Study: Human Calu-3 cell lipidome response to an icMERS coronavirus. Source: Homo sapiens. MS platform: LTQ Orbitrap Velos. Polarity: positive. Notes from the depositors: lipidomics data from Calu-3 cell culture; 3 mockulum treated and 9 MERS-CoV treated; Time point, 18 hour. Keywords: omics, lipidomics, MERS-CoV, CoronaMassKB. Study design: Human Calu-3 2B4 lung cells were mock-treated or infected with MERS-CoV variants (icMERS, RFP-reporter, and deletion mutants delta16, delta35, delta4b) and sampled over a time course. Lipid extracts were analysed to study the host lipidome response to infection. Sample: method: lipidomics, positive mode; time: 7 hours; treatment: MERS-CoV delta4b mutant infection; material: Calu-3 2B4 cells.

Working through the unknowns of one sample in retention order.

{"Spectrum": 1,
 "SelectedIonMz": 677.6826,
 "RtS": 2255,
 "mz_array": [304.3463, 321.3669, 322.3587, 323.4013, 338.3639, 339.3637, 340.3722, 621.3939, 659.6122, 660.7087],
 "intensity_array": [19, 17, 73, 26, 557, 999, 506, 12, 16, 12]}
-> Ion formula probably C44H87N2O2+. The selected precursor is its M+2 isotope peak.

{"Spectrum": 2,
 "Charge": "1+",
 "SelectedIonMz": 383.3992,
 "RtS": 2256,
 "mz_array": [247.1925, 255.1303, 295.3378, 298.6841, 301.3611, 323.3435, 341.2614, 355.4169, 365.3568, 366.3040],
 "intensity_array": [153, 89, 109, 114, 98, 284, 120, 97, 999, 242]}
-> Ion formula probably C24H51N2O+. A better scan would help confirm this.

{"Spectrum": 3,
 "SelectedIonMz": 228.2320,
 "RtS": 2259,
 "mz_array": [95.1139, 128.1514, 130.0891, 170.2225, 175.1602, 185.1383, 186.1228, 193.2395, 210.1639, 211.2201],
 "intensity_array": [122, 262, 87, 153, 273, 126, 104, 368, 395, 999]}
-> Ion formula probably C14H30NO+. Much of the strong signal is not assigned to this ion.

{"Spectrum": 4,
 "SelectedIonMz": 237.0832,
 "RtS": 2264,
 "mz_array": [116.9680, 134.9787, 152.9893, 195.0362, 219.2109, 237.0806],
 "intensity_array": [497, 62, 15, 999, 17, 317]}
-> Probably not a sample metabolite as such: calcium adduct ion, CaC8H21O3S+.

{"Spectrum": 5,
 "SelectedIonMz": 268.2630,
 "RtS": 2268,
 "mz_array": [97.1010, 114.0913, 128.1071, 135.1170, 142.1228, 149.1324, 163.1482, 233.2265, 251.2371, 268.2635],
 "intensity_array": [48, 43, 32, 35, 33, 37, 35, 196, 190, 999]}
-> Tentatively the lipid FA 17:1 amide (C17H33NO, [M+H]+).
Assigned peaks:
97.1010 C7H13+ (loss of C10H21NO)
114.0913 C6H12NO+ (loss of C11H22)
128.1071 C7H14NO+ (loss of C10H20)
135.1170 C10H15+ (loss of C7H19NO)
142.1228 C8H16NO+ (loss of C9H18)
233.2265 C17H29+ (loss of H2O + NH3)
251.2371 C17H31O+ (loss of NH3)
268.2635 C17H34NO+ (precursor)

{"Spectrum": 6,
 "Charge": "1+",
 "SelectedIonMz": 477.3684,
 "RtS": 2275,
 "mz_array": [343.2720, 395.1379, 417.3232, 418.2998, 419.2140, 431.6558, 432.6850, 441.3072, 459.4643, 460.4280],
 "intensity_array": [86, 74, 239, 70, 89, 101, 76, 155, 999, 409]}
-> Ion formula probably C28H49N2O4+. A better scan would help confirm this.

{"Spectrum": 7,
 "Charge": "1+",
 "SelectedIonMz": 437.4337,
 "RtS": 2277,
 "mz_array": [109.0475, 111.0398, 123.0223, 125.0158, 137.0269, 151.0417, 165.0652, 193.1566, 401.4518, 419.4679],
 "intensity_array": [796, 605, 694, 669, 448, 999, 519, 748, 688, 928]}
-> Composition C29H57O2+; not identified further. A better scan would help confirm this. Much of the strong signal is not assigned to this ion.

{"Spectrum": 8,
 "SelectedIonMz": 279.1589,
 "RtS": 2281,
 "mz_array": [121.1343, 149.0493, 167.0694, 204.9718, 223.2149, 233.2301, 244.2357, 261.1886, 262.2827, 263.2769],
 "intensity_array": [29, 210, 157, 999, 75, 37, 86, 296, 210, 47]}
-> Composition C16H23O4+; not identified further. A better scan would help confirm this. Much of the strong signal is not assigned to this ion.

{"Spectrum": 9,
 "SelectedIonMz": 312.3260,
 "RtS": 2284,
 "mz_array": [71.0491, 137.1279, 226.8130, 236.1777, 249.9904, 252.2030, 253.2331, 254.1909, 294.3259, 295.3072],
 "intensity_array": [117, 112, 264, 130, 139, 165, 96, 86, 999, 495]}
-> Ion formula probably C20H42NO+. A better scan would help confirm this.

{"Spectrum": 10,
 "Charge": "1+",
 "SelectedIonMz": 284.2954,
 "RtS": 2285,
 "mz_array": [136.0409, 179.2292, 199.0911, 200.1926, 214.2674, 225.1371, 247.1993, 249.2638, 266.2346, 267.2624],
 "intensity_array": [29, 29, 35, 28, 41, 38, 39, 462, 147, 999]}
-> Ion formula probably C18H38NO+. A better scan would help confirm this. Much of the strong signal is not assigned to this ion.

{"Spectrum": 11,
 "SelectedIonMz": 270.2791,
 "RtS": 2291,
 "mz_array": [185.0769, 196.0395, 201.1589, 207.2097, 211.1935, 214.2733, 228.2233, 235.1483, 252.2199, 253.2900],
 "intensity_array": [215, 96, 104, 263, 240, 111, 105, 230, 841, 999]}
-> Ion formula probably C17H36NO+. Much of the strong signal is not assigned to this ion.

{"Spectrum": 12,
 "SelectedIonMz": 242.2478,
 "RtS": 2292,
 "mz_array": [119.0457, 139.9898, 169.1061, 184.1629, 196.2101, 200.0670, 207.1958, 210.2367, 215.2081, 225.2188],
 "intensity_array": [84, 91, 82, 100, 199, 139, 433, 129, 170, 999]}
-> Ion formula probably C15H32NO+. Much of the strong signal is not assigned to this ion.

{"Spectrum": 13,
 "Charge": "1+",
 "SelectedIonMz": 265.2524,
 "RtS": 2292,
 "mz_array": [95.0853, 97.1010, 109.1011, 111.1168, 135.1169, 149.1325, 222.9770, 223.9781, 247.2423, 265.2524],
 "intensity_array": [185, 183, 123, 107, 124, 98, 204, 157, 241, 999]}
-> Composition C18H33O+; not identified further. Likely class: Fatty Acyls.
Assigned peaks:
95.0853 C7H11+ (loss of C11H22O)
97.1010 C7H13+ (loss of C11H20O)
109.1011 C8H13+ (loss of C10H20O)
111.1168 C8H15+ (loss of C10H18O)
135.1169 C10H15+ (loss of C8H18O)
149.1325 C11H17+ (loss of C7H16O)
247.2423 C18H31+ (loss of H2O)
265.2524 C18H33O+ (precursor)

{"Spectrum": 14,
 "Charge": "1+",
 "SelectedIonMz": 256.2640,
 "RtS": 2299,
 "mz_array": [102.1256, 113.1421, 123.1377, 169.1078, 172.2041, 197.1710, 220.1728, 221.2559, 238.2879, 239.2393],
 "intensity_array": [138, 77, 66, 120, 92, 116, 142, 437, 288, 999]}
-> Ion formula probably C16H34NO+. A better scan would help confirm this.

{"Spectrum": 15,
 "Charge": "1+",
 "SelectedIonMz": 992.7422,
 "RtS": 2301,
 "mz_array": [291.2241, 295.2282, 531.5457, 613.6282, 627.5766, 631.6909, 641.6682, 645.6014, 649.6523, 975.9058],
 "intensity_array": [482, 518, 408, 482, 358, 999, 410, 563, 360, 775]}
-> Ion formula probably C57H102NO12+. A better scan would help confirm this.

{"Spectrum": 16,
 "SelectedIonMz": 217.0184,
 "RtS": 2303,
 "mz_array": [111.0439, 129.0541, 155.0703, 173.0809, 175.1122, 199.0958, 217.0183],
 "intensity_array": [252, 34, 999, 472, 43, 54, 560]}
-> No confident formula. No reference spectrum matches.

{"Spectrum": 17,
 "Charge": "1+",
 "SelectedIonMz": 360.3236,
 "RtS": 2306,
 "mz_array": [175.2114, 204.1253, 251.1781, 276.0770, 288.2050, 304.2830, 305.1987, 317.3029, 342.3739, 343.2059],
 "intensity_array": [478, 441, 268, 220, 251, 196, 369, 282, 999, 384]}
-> Ion formula probably C22H43NNaO+. Another ion of the same compound would help confirm this. Much of the strong signal is not assigned to this ion.

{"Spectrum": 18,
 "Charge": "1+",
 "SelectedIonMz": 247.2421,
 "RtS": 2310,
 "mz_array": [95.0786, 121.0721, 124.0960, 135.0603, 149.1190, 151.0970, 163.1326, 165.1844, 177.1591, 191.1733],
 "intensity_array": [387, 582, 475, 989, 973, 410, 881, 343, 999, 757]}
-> Composition C18H31+; not identified further. A better scan would help confirm this. Much of the strong signal is not assigned to this ion.

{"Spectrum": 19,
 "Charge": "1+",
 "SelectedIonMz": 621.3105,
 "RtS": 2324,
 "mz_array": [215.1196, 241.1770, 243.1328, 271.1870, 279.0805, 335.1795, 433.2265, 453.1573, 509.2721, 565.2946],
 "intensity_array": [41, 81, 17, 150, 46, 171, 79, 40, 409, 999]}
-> Composition C33H51O7P2+; not identified further. A better scan would help confirm this. Much of the strong signal is not assigned to this ion.

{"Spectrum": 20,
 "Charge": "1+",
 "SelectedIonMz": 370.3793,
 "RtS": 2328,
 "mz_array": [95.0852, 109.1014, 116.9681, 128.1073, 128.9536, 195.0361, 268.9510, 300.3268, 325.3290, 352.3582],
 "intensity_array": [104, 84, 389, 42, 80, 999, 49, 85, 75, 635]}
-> Small ions: 109.1014 C8H13+, 95.0852 C7H11+. No confident formula. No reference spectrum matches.

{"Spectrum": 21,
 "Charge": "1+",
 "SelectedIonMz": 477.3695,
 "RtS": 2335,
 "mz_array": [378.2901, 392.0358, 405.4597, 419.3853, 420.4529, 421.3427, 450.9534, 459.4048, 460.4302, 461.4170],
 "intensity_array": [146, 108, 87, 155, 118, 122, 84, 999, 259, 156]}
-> Ion formula probably C28H49N2O4+. A better scan would help confirm this. Much of the strong signal is not assigned to this ion.

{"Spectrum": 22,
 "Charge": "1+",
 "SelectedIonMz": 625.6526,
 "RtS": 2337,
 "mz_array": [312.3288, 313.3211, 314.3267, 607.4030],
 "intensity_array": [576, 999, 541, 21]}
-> Ion formula probably C40H83N2O2+. The selected precursor is its M+2 isotope peak.

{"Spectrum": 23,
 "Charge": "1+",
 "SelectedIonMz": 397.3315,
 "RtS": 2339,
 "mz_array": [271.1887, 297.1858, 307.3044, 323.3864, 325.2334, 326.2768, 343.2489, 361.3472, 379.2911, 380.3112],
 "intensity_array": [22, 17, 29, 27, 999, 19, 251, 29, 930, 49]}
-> Composition C24H45O4+; not identified further. A better scan would help confirm this. Much of the strong signal is not assigned to this ion.

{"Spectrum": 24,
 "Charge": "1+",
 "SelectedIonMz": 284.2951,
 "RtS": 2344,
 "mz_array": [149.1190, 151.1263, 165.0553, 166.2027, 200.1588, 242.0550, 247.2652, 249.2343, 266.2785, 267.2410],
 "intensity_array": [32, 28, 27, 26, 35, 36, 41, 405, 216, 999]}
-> Ion formula probably C18H38NO+. Much of the strong signal is not assigned to this ion.

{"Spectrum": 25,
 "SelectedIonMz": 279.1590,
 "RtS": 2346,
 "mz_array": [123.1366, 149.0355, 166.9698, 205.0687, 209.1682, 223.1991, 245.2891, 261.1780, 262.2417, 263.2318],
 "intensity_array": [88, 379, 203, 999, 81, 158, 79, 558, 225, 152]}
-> Composition C16H23O4+; not identified further. A better scan would help confirm this. Much of the strong signal is not assigned to this ion.

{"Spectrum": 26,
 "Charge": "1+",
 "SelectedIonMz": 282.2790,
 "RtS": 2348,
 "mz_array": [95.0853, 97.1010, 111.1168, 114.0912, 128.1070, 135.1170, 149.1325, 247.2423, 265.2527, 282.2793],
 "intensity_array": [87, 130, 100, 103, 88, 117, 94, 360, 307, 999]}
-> Tentatively the lipid FA 18:1 amide (C18H35NO, [M+H]+).
Assigned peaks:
95.0853 C7H11+ (loss of C11H25NO)
97.1010 C7H13+ (loss of C11H23NO)
111.1168 C8H15+ (loss of C10H21NO)
114.0912 C6H12NO+ (loss of C12H24)
128.1070 C7H14NO+ (loss of C11H22)
135.1170 C10H15+ (loss of C8H21NO)
149.1325 C11H17+ (loss of C7H19NO)
247.2423 C18H31+ (loss of H2O + NH3)
265.2527 C18H33O+ (loss of NH3)
282.2793 C18H36NO+ (precursor)

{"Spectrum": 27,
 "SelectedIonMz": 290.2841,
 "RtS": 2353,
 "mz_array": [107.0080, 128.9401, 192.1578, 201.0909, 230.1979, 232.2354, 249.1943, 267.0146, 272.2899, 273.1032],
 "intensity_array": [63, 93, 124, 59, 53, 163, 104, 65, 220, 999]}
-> Ion formula probably C20H36N+.

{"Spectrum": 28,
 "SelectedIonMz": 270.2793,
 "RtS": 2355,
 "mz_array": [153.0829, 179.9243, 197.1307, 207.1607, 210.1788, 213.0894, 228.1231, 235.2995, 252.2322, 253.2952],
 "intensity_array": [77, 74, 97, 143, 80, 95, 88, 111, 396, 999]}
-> Ion formula probably C17H36NO+. A better scan would help confirm this.

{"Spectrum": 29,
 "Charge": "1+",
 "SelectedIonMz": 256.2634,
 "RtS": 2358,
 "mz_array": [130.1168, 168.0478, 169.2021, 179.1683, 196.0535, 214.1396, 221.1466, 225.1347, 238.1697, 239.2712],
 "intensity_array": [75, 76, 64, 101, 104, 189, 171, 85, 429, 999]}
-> Ion formula probably C16H34NO+. A better scan would help confirm this.

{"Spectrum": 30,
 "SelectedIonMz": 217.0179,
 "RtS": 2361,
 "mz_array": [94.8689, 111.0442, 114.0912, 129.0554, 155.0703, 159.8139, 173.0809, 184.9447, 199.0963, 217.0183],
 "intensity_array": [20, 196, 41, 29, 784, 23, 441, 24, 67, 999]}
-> Small ions: 111.0442 C6H7O2+. No confident formula. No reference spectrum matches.
